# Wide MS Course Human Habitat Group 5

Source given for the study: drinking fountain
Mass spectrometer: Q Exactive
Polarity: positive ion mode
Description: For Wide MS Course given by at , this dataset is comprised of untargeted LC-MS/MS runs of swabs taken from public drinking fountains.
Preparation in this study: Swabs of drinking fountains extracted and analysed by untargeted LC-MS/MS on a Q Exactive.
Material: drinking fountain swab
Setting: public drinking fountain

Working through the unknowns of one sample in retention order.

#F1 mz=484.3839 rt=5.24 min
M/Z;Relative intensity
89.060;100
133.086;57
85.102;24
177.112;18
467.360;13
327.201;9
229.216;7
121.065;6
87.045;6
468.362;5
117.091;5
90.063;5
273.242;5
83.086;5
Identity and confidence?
Tentatively CCCCCCCCCCOCCOCCOCCOCCOCCOCCOCCO or a related isomer (C24H50O8, [M+NH4]+). Likely class: Organooxygen compounds.
Chance of each structure for C24H50O8 [M+NH4]+: CCCCCCCCCCOCCOCCOCCOCCOCCOCCOCCO, p=64%; not listed, p=36%
Annotated peaks: m/z 467.360 C24H51O8+ loss of NH3; m/z 327.201 C14H31O8+; m/z 229.216 C14H29O2+; m/z 177.112 C8H17O4+; m/z 121.065 C8H9O+; m/z 117.091 C6H13O2+; m/z 89.060 C4H9O2+; m/z 87.045 C4H7O2+; m/z 85.102 C6H13+; m/z 83.086 C6H11+

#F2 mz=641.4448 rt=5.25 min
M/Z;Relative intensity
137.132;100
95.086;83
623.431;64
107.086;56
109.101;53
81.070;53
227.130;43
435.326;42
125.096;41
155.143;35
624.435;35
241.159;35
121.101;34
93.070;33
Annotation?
Small ions: 155.143 C10H19O+, 137.132 C10H17+, 109.101 C8H13+, 107.086 C8H11+, 95.086 C7H11+, 93.070 C7H9+, 81.070 C6H9+.

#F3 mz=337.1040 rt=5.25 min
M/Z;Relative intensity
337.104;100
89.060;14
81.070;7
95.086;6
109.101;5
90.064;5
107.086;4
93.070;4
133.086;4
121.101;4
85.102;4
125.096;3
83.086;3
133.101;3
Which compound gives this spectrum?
C18H18NaO5+; most likely C18H18O5 as [M+Na]+. No structure assigned.
Annotated peaks: m/z 337.104 precursor; m/z 109.101 C8H13+; m/z 107.086 C8H11+; m/z 95.086 C7H11+; m/z 93.070 C7H9+; m/z 85.102 C6H13+; m/z 83.086 C6H11+; m/z 81.070 C6H9+
